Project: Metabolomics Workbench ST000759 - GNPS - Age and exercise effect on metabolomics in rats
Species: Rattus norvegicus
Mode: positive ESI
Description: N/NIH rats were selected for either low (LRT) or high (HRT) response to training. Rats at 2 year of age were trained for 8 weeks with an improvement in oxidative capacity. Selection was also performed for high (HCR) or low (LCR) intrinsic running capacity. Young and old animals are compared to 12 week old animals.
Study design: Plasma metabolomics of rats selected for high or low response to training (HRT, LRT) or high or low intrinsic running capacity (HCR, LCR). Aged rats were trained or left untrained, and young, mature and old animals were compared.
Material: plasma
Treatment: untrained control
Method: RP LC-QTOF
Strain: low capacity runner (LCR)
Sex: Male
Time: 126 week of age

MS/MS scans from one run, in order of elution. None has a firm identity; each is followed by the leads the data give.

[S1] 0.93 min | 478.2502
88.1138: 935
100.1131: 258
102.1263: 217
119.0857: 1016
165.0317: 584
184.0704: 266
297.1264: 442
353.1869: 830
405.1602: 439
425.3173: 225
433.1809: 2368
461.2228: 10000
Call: Losses from the precursor: NH3 to 461.2228. By mass alone: 119.0857 C9H11+.

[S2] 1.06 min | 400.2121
88.0887: 382
88.1128: 10000
119.0846: 1393
120.0904: 435
133.0645: 5586 [C9H9O+]
157.0974: 719
159.1156: 1362
169.0990: 640
187.1117: 3293 [C13H15O+]
199.0721: 571
233.1171: 6118 [C14H17O3+]
249.1097: 677
299.1608: 458
300.1656: 1069
318.1185: 576
337.1780: 738
339.9734: 555
383.1842: 1689 [C23H27O5+ (loss of NH3)]
Call: Ion formula probably C23H30NO5+.

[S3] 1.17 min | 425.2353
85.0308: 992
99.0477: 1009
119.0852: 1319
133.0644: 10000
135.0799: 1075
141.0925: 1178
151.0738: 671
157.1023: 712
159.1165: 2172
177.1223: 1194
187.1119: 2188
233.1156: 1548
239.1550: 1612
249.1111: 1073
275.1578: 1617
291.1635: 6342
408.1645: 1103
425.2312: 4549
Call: By mass alone: 157.1023 C12H13+, 141.0925 C8H13O2+, 119.0852 C9H11+.

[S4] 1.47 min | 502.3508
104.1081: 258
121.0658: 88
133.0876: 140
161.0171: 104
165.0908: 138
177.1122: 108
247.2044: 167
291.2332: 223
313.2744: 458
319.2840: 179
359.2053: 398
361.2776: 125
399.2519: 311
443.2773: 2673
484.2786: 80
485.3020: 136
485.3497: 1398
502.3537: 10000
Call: Losses from the precursor: C3H9N to 443.2773. By mass alone: 104.1081 C5H14NO+.

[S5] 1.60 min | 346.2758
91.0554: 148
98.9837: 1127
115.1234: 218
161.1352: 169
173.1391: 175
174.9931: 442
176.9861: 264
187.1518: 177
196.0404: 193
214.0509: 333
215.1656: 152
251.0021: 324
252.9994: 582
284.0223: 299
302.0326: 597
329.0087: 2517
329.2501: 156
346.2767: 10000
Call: By mass alone: 115.1234 C6H15N2+, 91.0554 C7H7+.

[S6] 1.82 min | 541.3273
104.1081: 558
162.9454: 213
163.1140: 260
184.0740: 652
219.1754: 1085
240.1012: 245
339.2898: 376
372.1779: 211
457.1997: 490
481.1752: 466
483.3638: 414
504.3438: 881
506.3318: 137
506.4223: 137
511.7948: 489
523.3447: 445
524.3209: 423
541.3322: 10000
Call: By mass alone: 104.1081 C5H14NO+.

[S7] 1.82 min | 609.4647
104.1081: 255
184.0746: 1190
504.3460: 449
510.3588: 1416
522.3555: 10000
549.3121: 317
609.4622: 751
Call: Tentative formulas, best first: C38H61N2O4+ (score 0.23, explains 74%).

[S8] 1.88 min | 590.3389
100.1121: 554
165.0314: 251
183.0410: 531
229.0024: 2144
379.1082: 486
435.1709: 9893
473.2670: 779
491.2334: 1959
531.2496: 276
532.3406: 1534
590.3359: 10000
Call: Tentative formulas, best first: C29H54NO7P2+ (score 0.22, explains 100%). By mass alone: 100.1121 C6H14N+.

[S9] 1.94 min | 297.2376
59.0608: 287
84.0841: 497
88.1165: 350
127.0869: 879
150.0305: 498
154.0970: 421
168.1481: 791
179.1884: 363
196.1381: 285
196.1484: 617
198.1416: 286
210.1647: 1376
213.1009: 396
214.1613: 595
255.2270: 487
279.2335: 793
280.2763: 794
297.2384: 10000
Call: Losses from the precursor: C2H2O to 255.2270. By mass alone: 59.0608 C2H7N2+.

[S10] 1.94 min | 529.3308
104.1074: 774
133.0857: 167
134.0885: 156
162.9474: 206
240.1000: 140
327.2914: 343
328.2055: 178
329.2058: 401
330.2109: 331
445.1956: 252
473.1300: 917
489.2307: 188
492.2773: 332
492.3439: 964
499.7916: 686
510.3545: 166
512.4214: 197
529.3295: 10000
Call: By mass alone: 104.1074 C5H14NO+.

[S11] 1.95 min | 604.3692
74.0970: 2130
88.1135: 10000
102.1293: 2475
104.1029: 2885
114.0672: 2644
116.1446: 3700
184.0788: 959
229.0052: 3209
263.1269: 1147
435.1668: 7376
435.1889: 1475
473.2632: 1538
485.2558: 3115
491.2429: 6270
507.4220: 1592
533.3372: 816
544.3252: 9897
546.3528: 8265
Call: By mass alone: 116.1446 C7H18N+, 74.0970 C4H12N+.

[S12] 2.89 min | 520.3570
184.0722: 377
251.0457: 1993 [C12H12O4P+]
377.1869: 2246 [C21H30O4P+]
503.3288: 10000 [C30H48O4P+ (loss of NH3)]
Call: Ion C30H51NO4P+, likely [M+NH4]+ of C30H47O4P; structure open. Class: Organic phosphoric acids and derivatives.
Chance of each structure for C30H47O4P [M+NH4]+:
- bis(4-nonylphenyl) hydrogen phosphate, CCCCCCCCCc1ccc(OP(=O)(O)Oc2ccc(CCCCCCCCC)cc2)cc1: 0.24
- bis(2-nonylphenyl) hydrogen phosphate, CCCCCCCCCc1ccccc1OP(=O)(O)Oc1ccccc1CCCCCCCCC: 0.11
- CC(C)CCCCCCc1ccc(OP(=O)(O)Oc2ccc(CCCCCCC(C)C)cc2)cc1 (in silico): 0.04
- CCCCCCCCCc1cccc(OP(=O)(O)Oc2cccc(CCCCCCCCC)c2)c1 (in silico): 0.03
- other: 0.58

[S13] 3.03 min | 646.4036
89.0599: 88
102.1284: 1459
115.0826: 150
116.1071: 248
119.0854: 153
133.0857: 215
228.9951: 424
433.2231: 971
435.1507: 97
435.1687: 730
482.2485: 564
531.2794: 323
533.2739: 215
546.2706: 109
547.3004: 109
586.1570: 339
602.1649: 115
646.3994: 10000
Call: By mass alone: 119.0854 C9H11+, 102.1284 C6H16N+, 89.0599 C4H9O2+.

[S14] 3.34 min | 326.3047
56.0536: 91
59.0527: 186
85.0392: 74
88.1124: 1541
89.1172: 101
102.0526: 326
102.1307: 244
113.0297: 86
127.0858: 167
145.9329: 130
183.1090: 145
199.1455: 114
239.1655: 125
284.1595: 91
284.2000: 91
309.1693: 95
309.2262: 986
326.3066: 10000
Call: Ion formula probably C20H40NO2+.

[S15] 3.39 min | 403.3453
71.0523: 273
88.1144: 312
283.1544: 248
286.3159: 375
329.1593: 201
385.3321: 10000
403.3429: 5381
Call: Tentative formulas, best first: C23H47O5+ (score 0.63, explains 44%); C24H43N4O+ (score 0.22, explains 44%). Top candidate: [M+H]+ of C23H46O5.

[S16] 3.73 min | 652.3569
219.1745: 208
467.1368: 423 [C22H29O7P2+]
523.2017: 991 [C26H37O7P2+]
579.2636: 1620 [C30H45O7P2+ (loss of C4H11N)]
635.3256: 10000 [C34H53O7P2+ (loss of NH3)]
652.3548: 1681 [precursor]
Call: Ion formula probably C34H56NO7P2+.

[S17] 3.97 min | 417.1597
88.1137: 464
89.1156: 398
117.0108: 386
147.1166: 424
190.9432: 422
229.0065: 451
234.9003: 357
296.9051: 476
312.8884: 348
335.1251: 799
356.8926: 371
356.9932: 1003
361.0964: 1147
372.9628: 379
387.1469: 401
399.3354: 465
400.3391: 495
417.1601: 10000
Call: Losses from the precursor: C4H8 to 361.0964. By mass alone: 147.1166 C11H15+.

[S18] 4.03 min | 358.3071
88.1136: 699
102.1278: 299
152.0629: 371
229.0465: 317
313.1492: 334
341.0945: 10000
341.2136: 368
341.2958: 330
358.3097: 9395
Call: Composition C22H41NNaO+; not identified further. Another ion of the same compound would help confirm this.

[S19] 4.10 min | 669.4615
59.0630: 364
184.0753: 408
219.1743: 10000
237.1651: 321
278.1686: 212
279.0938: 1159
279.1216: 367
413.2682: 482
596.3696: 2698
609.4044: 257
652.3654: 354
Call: Tentative formulas, best first: C36H66N2O7P+ (score 0.10, explains 75%).

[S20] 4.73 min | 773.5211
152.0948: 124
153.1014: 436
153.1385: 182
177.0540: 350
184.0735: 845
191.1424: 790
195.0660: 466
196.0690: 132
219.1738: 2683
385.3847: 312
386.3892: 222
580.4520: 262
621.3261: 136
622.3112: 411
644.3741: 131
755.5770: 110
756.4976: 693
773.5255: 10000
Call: Losses from the precursor: NH3 to 756.4976. By mass alone: 153.1385 C9H17N2+.

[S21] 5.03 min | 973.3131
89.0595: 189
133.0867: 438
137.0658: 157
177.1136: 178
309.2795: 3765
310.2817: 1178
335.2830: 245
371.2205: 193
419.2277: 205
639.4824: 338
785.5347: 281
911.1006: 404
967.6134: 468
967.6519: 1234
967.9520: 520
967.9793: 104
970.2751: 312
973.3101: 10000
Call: By mass alone: 133.0867 C6H13O3+, 89.0595 C4H9O2+.

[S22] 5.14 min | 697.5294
514.4583: 2104
634.5786: 63
637.3022: 162
638.4340: 346
638.4578: 1924 [C34H66NNaO6P+ (loss of C3H9N)]
652.3768: 148
697.5268: 10000 [precursor]
Call: Likely the lipid SM 32:1;O2 (C37H75N2O6P, [M+Na]+).

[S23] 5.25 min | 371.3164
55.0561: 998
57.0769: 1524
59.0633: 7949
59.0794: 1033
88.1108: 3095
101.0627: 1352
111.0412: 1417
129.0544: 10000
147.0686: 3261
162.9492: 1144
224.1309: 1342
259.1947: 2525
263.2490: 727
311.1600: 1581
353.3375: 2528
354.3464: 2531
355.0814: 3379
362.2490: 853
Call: Ion formula probably C22H43O4+.

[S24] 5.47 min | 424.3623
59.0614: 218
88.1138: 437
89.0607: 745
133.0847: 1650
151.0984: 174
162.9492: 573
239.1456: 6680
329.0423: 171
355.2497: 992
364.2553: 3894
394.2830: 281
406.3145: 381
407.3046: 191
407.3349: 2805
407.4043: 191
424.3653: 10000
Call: Losses from the precursor: NH3 to 407.3349. By mass alone: 89.0607 C4H9O2+.

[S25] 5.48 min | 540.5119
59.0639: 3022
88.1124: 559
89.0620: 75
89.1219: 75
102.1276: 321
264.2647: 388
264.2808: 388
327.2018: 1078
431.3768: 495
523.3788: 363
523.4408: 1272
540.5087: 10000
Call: By mass alone: 102.1276 C6H16N+, 88.1124 C5H14N+.
